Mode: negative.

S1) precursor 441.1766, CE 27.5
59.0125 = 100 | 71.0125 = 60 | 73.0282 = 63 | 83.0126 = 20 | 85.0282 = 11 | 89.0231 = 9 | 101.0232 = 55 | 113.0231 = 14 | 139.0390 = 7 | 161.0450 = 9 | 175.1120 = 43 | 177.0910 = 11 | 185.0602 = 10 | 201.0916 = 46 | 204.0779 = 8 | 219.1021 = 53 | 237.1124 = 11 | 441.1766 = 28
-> Likely formula C21H30O10 ([M-H]-, ion C21H29O10-).

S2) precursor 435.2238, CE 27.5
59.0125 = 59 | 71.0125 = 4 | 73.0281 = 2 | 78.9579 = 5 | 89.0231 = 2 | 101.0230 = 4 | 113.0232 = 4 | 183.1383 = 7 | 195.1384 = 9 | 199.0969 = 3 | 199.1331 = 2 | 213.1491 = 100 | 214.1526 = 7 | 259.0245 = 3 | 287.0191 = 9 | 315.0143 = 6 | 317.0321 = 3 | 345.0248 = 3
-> Candidate ion formulas, none certain: C21H31N4O6- (68% of fragment height).

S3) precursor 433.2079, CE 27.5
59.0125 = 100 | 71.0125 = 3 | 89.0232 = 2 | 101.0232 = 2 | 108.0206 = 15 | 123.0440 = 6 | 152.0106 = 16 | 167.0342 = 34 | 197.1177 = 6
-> Composition C20H33O10-; not identified further.

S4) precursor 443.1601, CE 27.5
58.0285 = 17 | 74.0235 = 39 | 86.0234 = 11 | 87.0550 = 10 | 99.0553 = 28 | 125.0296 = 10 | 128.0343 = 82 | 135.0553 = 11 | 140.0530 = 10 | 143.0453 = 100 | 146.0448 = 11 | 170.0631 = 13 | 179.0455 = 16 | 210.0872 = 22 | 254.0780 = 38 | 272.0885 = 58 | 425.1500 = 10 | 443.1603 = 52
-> Likely formula C18H28N4O7S ([M-H]-, ion C18H27N4O7S-). Likely class: Carboxylic acids and derivatives.
Peak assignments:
170.0631 C6H10N4S-•
179.0455 C8H7N2O3-
254.0780 C10H12N3O5-
272.0885 C10H14N3O6-
425.1500 C18H25N4O6S- (loss of H2O)
443.1603 precursor

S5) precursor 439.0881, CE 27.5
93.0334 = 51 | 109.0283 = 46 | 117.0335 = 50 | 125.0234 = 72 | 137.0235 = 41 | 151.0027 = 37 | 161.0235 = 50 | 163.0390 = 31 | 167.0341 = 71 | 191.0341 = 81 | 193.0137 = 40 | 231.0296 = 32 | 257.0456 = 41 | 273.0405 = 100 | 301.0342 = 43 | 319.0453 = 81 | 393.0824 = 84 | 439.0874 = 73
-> Composition C19H19O12-; not identified further.

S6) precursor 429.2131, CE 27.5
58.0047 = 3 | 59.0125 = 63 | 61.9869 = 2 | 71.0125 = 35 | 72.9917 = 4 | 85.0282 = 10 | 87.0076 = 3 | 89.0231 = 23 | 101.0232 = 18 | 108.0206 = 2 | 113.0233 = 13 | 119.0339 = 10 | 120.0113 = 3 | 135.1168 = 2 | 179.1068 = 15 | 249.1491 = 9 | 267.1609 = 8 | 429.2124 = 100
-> Precursor loses C6H10O5 to 267.1609. Candidate ion formulas, none certain: C22H29N4O5- (88% of fragment height).

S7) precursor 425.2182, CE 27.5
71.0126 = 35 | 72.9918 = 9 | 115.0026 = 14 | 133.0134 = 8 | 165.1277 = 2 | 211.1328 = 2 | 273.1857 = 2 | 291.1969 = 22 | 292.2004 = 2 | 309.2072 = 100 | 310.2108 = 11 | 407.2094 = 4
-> Candidate ion formulas, none certain: C23H29N4O4- (85% of fragment height).

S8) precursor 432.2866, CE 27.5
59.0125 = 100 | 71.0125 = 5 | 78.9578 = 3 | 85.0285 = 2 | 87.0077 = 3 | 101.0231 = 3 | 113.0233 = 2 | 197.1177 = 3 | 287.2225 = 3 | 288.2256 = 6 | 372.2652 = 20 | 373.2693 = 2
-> Candidate ion formulas, none certain: C24H38N3O4- (75% of fragment height).

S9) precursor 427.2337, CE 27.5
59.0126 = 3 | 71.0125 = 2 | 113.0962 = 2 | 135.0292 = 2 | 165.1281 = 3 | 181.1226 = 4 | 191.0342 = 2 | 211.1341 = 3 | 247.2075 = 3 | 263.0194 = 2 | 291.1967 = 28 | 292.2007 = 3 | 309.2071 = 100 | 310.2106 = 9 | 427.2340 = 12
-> Likely formula C22H36O8 ([M-H]-, ion C22H35O8-).
Peak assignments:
291.1967 C18H27O3-
309.2071 C18H29O4-
427.2340 precursor

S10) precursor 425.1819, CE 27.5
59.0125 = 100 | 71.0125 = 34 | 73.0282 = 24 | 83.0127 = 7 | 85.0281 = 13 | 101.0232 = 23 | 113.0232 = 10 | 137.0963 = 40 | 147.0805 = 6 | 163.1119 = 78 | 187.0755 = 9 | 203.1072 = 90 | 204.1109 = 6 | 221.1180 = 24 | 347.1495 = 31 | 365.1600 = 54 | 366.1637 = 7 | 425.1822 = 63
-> Candidate ion formulas, none certain: C22H25N4O5- (85% of fragment height).

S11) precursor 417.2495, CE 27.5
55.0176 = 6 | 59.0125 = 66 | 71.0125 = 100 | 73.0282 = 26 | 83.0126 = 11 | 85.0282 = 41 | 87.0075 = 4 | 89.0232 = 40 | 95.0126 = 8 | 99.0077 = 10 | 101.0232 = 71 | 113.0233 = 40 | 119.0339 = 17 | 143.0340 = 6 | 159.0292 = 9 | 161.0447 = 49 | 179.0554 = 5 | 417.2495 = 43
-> Candidate ion formulas, none certain: C22H33N4O4- (95% of fragment height).

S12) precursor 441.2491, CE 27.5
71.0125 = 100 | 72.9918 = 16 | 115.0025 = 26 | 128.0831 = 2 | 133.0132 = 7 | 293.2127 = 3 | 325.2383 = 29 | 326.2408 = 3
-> Best ion formula, uncertain: C23H37O8-.

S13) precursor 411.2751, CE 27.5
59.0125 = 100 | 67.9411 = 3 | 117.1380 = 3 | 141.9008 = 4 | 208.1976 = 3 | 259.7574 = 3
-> Best ion formula, uncertain: C23H39O6-.

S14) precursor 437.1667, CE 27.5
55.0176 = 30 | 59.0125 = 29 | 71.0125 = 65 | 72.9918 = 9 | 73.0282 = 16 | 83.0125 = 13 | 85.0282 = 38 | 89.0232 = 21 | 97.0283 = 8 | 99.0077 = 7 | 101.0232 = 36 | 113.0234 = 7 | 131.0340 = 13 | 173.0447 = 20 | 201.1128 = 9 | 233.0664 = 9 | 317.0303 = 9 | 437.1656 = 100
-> Candidate ion formulas, none certain: C19H25N4O8- (90% of fragment height).

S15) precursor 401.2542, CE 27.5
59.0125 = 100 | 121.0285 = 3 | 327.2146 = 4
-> Composition C21H37O7-; not identified further.

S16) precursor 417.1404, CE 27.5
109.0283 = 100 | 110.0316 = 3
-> Best ion formula, uncertain: C18H25O11-.

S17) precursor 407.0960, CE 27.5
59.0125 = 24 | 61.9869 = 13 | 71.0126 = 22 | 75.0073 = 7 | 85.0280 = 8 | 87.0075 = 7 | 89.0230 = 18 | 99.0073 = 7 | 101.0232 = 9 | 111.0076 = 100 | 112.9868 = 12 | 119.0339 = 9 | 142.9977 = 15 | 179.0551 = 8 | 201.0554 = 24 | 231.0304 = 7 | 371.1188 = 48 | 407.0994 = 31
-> Best ion formula, uncertain: C13H24ClO12-.

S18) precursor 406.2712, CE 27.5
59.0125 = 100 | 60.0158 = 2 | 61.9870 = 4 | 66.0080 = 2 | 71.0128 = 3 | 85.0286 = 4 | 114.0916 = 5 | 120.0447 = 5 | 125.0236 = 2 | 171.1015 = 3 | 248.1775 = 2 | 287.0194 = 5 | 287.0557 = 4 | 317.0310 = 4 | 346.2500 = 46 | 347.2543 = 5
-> Precursor loses C2H4O2 to 346.2500. Candidate ion formulas, none certain: C22H36N3O4- (54% of fragment height).

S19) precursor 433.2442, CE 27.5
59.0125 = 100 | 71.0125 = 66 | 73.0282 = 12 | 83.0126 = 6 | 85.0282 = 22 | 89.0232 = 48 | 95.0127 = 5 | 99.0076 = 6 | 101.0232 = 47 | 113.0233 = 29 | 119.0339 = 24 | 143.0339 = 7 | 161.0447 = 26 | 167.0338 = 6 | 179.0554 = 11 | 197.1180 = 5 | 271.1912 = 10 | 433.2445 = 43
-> Candidate ion formulas, none certain: C22H33N4O5- (100% of fragment height).

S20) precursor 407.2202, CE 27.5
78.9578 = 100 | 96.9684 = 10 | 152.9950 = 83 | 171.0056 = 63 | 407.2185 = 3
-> Best ion formula, uncertain: C19H36O7P-. The call may need more than this one scan.

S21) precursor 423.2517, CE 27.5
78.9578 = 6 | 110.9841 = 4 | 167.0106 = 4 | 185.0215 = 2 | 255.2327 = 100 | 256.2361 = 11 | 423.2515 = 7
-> [M-H]- of C20H41O7P; a weak lead is CCCCCCCCCCCCCCCC(=O)OCC(O)COP(=O)(O)OC or something close to it. Likely class: Glycerophospholipids.
Peak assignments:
255.2327 C16H31O2-
423.2515 precursor
Possible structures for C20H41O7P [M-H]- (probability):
CCCCCCCCCCCCCCCC(=O)OCC(O)COP(=O)(O)OC: 56%
CCCCCCCCCCCCCCCC(=O)OC(CO)COP(=O)(O)OC (in silico): 4%
(2-methoxy-3-phosphonooxypropyl) hexadecanoate, CCCCCCCCCCCCCCCC(=O)OCC(COP(=O)(O)O)OC: 4%
none of these: 36%

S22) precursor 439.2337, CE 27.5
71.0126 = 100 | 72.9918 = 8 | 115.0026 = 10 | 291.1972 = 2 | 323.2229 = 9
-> Candidate ion formulas, none certain: C24H31N4O4- (81% of fragment height).

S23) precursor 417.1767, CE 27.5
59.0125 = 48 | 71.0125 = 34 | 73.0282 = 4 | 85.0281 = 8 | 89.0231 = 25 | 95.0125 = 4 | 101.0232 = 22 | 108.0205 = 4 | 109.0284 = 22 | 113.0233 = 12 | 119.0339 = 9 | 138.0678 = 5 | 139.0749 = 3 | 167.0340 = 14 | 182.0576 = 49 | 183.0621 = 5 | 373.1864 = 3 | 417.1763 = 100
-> Fragments with one fitting formula: 138.0678 C6H8N3O-, 108.0205 C4H2N3O-.

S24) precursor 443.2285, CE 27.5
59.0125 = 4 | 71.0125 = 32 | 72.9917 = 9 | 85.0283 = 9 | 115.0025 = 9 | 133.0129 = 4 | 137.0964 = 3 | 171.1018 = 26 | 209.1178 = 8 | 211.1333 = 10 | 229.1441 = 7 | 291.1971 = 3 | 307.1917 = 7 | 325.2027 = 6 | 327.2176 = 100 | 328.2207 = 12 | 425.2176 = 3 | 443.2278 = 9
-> Candidate ion formulas, none certain: C23H31N4O5- (86% of fragment height).

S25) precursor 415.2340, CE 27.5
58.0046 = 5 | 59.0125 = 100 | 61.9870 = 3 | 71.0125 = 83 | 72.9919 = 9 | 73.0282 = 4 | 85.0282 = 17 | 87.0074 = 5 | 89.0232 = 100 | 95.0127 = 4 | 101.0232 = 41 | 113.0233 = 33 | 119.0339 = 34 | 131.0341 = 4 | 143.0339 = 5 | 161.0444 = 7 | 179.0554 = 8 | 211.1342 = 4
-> Candidate ion formulas, none certain: C22H31N4O4- (90% of fragment height).

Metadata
Source given for the study: Bombax ceiba
Mass spectrometer: Q Exactive
Data set: Reference metabolome of Bombax ceiba, several tissues, redundant spectra removed
